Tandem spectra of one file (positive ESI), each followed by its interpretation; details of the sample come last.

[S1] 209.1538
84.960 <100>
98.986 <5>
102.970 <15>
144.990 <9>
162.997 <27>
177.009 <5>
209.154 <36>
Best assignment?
Ion formula probably C13H21O2+. This ion alone may not settle the call. Much of the strong signal is not assigned to this ion. Retention 11.2 min.

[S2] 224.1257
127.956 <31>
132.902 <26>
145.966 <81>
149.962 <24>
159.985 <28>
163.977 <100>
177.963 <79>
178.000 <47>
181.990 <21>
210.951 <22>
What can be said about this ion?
Composition C10H19NNaO3+; not identified further. This ion alone may not settle the call. Much of the strong signal is not assigned to this ion. Retention 11.2 min.

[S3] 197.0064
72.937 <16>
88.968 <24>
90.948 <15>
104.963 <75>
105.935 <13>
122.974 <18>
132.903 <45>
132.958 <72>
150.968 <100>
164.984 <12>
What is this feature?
Likely inorganic or metal-containing ion. Estimated probability 0.80. Retention 11.4 min.

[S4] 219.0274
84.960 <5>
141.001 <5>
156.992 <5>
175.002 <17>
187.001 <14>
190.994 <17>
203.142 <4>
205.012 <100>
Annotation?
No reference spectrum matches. Formula candidates: C5H8N4O4P+, score 0.27. Mass differences fit CH4O to 187.001. Retention 11.5 min.

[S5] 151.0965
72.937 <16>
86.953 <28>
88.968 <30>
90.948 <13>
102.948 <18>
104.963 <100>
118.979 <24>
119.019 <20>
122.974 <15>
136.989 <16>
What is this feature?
Likely inorganic or metal-containing ion. Estimated probability 0.80. Retention 12.0 min.

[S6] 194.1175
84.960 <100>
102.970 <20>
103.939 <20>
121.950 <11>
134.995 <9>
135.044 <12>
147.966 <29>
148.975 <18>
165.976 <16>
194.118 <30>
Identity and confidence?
Ion formula probably C11H16NO2+. The call may need more than this one scan. Much of the strong signal is not assigned to this ion. Retention 12.1 min.

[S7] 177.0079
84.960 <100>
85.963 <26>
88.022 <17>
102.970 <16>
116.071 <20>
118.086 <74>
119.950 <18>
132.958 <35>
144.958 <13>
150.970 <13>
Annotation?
Likely inorganic or metal-containing ion. Estimated probability 0.80. Retention 12.1 min.

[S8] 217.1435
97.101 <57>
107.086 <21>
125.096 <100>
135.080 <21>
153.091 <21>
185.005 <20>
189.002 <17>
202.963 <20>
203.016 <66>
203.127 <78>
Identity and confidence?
Tentatively Dimethyl azelate, COC(=O)CCCCCCCC(=O)OC or a related isomer (C11H20O4, [M+H]+). Estimated probability 0.51. Retention 12.1 min.
Chance of each structure for C11H20O4 [M+H]+: Dimethyl azelate, COC(=O)CCCCCCCC(=O)OC, p=0.24; azelaic acid monoethyl ester, CCOC(=O)CCCCCCCC(=O)O, p=0.04; other, p=0.72
Fragment ions: 97.101 C7H13+; 107.086 C8H11+; 125.096 C8H13O+ loss of C3H8O3; 135.080 C9H11O+ loss of C2H10O3; 153.091 C9H13O2+ loss of C2H8O2; 203.127 C10H19O4+ loss of CH2

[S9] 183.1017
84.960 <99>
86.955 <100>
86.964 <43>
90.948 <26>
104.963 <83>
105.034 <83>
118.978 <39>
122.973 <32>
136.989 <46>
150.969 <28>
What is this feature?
Ion formula probably C10H15O3+. The call may need more than this one scan. Much of the strong signal is not assigned to this ion. Retention 12.2 min.

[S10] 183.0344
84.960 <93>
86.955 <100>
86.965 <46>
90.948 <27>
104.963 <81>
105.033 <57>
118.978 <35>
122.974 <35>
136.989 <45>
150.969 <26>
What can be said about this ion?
Likely inorganic or metal-containing ion. Estimated probability 0.80. Retention 12.2 min.

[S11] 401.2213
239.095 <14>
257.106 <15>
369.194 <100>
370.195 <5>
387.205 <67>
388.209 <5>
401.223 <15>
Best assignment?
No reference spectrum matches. Formula candidates: C17H39O6P2+, score 0.49; C22H35NaO3P+, score 0.25; C18H33N4O4S+, score 0.21. Mass differences fit CH4O to 369.194. Retention 12.6 min.

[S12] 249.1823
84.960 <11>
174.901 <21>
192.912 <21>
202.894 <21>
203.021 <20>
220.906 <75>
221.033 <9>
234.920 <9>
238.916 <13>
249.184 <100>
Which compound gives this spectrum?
Ion formula probably C14H26NaO2+. This ion alone may not settle the call. Much of the strong signal is not assigned to this ion. Retention 12.8 min.

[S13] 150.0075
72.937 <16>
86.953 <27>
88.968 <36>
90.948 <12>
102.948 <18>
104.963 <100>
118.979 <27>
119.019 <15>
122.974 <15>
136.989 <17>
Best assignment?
Likely inorganic or metal-containing ion. Estimated probability 0.80. Retention 13.2 min.

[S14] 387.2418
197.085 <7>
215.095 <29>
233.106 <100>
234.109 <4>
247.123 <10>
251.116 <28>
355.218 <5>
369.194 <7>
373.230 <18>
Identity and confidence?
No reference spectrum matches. Formula candidates: C18H35N4O3S+, score 0.13. Retention 13.2 min.

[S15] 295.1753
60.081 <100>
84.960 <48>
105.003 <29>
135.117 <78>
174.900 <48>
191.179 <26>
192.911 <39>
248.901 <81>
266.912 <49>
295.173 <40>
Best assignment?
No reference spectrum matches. No confident formula. Retention 13.5 min.

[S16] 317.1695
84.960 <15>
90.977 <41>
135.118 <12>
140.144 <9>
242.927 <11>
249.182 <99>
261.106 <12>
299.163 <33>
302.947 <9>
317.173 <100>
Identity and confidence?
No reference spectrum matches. No confident formula. Mass differences fit C4H8 to 261.106. Retention 13.5 min.

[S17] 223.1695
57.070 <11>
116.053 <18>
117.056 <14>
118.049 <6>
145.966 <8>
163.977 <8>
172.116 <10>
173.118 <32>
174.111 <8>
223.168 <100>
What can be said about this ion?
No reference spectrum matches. No confident formula. Retention 13.6 min.

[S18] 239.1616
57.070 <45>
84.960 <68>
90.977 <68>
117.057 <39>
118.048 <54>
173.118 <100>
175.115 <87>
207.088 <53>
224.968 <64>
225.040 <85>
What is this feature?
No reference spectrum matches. No confident formula. Retention 13.8 min.

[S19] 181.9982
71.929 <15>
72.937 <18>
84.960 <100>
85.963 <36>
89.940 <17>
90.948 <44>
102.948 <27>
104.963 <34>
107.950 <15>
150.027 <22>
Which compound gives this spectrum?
Likely inorganic or metal-containing ion. Estimated probability 0.80. Retention 14.3 min.

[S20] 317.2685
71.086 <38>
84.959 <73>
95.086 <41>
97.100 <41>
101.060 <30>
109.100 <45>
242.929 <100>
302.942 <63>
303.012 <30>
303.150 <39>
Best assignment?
Ion C18H37O4+, likely [M+H]+ of C18H36O4; structure open. Retention 14.5 min.

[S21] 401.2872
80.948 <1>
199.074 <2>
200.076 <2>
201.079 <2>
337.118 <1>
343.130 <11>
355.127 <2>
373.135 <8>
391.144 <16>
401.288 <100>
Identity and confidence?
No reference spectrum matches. No confident formula. Retention 14.7 min.

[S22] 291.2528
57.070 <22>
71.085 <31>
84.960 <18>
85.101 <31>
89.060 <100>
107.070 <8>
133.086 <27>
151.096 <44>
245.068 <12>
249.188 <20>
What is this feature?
Tentatively 2-[2-(2-decoxyethoxy)ethoxy]ethanol, CCCCCCCCCCOCCOCCOCCO or a related isomer (C16H34O4, [M+H]+). Estimated probability 0.69. Retention 14.8 min.
Chance of each structure for C16H34O4 [M+H]+: 2-[2-(2-decoxyethoxy)ethoxy]ethanol, CCCCCCCCCCOCCOCCOCCO, p=0.69; 2-[2-[2-(8-methylnonoxy)ethoxy]ethoxy]ethanol, CC(C)CCCCCCCOCCOCCOCCO, p=0.03; other, p=0.28
Fragment ions: 57.070 C4H9+; 71.085 C5H11+; 85.101 C6H13+; 107.070 C4H11O3+; 151.096 C6H15O4+

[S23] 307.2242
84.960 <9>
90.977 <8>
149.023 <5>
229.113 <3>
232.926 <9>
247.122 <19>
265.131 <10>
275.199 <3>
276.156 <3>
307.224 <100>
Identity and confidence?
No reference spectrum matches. No confident formula. Mass differences fit CH4O to 275.199. Retention 14.9 min.

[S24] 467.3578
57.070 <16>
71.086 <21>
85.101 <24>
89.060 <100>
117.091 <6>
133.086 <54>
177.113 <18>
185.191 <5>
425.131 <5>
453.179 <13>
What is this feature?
Tentatively CCCCCCCCCCOCCOCCOCCOCCOCCOCCOCCO or a related isomer (C24H50O8, [M+H]+). Estimated probability 0.54. Retention 15.0 min.
Chance of each structure for C24H50O8 [M+H]+: CCCCCCCCCCOCCOCCOCCOCCOCCOCCOCCO, p=0.54; other, p=0.46
Fragment ions: 57.070 C4H9+; 71.086 C5H11+; 85.101 C6H13+; 89.060 C4H9O2+; 117.091 C6H13O2+; 133.086 C6H13O3+; 177.113 C8H17O4+; 185.191 C12H25O+

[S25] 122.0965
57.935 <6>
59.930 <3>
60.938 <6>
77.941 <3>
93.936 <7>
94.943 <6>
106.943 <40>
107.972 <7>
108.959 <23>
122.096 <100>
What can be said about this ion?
Ion formula probably C8H12N+. The call may need more than this one scan. Retention 15.2 min.

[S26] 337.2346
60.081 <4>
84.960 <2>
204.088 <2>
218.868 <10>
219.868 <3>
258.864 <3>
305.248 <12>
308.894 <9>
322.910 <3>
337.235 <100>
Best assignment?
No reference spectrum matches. No confident formula. Retention 15.3 min.

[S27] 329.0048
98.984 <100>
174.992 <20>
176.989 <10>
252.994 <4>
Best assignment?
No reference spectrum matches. Formula candidates: C6H11N4O8P2+, score 0.10. Retention 16.0 min.

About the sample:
Organism or sample type: Mus musculus
MS platform: Q Exactive HF
Study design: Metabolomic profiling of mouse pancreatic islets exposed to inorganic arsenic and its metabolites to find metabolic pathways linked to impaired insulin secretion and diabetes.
Material: pancreatic islets
Project: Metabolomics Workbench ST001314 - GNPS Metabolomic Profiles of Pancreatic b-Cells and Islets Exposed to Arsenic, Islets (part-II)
